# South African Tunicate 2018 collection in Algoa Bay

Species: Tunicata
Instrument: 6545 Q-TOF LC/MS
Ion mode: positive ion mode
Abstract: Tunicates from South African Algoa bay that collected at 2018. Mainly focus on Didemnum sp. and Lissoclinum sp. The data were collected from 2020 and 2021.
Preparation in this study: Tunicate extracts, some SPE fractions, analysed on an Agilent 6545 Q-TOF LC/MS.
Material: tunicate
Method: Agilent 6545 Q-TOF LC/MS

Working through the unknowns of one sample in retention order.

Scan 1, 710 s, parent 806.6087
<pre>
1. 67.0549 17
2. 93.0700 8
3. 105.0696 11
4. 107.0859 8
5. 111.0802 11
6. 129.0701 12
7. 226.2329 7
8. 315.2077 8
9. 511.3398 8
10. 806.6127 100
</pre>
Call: Small ions: 129.0701 C10H9+, 107.0859 C8H11+, 105.0696 C8H9+, 93.0700 C7H9+, 67.0549 C5H7+. No formula scored well. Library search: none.

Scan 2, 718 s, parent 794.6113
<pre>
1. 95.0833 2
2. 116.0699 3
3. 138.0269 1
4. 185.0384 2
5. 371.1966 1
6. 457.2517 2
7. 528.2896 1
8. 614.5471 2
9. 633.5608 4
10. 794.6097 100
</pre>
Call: Precursor loses C6H12O6 to 614.5471. Small ions: 116.0699 C5H10NO2+. No formula scored well. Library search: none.

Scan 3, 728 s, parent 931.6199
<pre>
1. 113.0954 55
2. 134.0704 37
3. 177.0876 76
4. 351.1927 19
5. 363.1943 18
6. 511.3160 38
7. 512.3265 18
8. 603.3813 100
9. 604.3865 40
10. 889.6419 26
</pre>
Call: Small ions: 134.0704 C7H8N3+. No formula scored well. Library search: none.

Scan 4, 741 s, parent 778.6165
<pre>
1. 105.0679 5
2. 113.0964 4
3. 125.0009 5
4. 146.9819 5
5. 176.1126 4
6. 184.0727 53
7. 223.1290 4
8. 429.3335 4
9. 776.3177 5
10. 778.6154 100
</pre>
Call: Small ions: 113.0964 C7H13O+. No formula scored well. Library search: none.

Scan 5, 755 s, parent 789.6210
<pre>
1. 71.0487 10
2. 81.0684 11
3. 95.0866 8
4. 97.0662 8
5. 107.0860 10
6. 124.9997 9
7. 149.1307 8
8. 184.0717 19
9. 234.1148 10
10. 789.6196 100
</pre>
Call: Small ions: 107.0860 C8H11+. No formula scored well. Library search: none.

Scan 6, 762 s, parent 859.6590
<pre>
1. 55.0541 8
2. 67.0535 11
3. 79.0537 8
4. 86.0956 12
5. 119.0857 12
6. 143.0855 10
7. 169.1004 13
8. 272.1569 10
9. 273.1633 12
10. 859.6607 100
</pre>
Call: Small ions: 169.1004 C13H13+, 143.0855 C11H11+, 119.0857 C9H11+, 86.0956 C5H12N+, 79.0537 C6H7+, 67.0535 C5H7+, 55.0541 C4H7+. Possible markers: 86.0956 (leucine or isoleucine immonium). No formula scored well. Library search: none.

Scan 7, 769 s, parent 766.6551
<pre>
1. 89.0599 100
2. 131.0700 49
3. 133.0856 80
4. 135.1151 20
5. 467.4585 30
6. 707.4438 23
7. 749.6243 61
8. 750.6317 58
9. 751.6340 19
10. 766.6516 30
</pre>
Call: Probably HexCer 40:1;O2, C46H89NO8, as [M+H-H2O]+. This scan alone may not settle the call. (p = 0.70).
Peaks:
  131.0700: C6H11O3+
  749.6243: C46H85O7+ (loss of NH3)
  766.6516: precursor

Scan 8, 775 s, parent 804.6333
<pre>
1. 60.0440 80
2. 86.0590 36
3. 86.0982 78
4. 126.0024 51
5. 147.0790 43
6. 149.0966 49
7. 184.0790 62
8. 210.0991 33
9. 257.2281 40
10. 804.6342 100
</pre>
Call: Small ions: 149.0966 C10H13O+, 60.0440 C2H6NO+. No formula scored well. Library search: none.

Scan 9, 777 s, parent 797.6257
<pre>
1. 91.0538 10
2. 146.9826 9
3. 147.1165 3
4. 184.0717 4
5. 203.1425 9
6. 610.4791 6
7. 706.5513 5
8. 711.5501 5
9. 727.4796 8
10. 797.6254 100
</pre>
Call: Small ions: 147.1165 C11H15+, 91.0538 C7H7+. Possible markers: 91.0538 (benzyl or tropylium). No formula scored well. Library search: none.

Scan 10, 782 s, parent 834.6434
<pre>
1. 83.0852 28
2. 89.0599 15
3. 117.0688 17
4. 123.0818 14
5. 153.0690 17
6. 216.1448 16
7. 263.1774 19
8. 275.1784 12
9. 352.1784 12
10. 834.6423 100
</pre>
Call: Small ions: 89.0599 C4H9O2+, 83.0852 C6H11+. Possible markers: 89.0599 (polyethylene glycol unit). No formula scored well. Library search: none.

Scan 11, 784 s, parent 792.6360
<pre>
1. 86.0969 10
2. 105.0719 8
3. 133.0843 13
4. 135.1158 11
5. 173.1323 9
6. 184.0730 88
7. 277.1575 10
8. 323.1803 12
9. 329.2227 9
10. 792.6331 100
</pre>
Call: Small ions: 173.1323 C13H17+, 135.1158 C10H15+, 86.0969 C5H12N+. No formula scored well. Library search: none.

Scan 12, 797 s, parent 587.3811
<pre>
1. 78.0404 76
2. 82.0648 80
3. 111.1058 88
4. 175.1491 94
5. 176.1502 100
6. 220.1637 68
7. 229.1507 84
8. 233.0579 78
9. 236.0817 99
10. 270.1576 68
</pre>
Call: Small ions: 82.0648 C5H8N+. No formula scored well. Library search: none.

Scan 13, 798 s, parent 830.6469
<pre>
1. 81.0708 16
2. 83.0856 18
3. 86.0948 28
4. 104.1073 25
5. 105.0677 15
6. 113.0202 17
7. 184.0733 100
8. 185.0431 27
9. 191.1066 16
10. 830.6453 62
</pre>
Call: Small ions: 104.1073 C5H14NO+, 83.0856 C6H11+. Possible markers: 104.1073 (choline). No formula scored well. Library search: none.

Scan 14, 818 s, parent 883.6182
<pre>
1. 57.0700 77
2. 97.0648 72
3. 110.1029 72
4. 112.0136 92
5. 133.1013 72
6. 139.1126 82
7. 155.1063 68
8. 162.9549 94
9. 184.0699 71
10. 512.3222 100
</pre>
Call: Best ion formula, uncertain: C48H88N2O10P+. (p = 0.65).
Peaks:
  57.0700: C4H9+
  97.0648: C6H9O+
  133.1013: C10H13+
  139.1126: C9H15O+
  155.1063: C9H15O2+

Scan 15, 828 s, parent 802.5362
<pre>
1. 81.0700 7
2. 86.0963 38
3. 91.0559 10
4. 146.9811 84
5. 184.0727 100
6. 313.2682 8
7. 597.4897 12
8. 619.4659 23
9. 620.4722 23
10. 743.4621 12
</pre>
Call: Best ion formula, uncertain: C44H78NNaO8P+. Likely class: Glycerophospholipids. (p = 0.74).
Peaks:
  81.0700: C6H9+
  86.0963: C5H12N+
  146.9811: C2H5NaO4P+
  743.4621: C41H69NaO8P+ (loss of C3H9N)

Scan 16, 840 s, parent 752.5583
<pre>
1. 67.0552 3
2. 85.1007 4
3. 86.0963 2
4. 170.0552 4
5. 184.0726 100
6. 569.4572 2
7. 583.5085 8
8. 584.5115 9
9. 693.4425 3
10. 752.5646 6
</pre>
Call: Best ion formula, uncertain: C43H79NO7P+. (p = 0.76).
Peaks:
  85.1007: C6H13+
  583.5085: C39H67O3+
  752.5646: precursor

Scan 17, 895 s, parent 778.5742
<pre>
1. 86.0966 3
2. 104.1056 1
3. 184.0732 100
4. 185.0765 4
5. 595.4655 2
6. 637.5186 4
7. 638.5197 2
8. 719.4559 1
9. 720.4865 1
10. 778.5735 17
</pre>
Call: Best ion formula, uncertain: C45H81NO7P+. (p = 0.81)

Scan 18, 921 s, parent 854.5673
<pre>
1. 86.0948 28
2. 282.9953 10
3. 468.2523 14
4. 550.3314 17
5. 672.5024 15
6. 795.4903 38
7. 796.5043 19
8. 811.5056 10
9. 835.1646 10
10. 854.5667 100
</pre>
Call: C48H82NNaO8P+; most likely C48H82NO8P as [M+Na]+. No structure assigned. Likely class: Glycerophospholipids. (p = 0.75).
Peaks:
  550.3314: C30H49NO6P+
  795.4903: C45H73NaO8P+ (loss of C3H9N)
  796.5043: C45H74NaO8P+•
  854.5667: precursor

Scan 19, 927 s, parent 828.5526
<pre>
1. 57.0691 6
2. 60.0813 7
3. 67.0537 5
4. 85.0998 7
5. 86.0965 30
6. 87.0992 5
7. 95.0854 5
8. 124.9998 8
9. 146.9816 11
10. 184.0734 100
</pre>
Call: Probably PC 40:9, C48H78NO8P, as [M+H]+. (p = 0.81).
Peaks:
  57.0691: C4H9+
  60.0813: C3H10N+
  67.0537: C5H7+
  86.0965: C5H12N+
  95.0854: C7H11+
  124.9998: C2H6O4P+
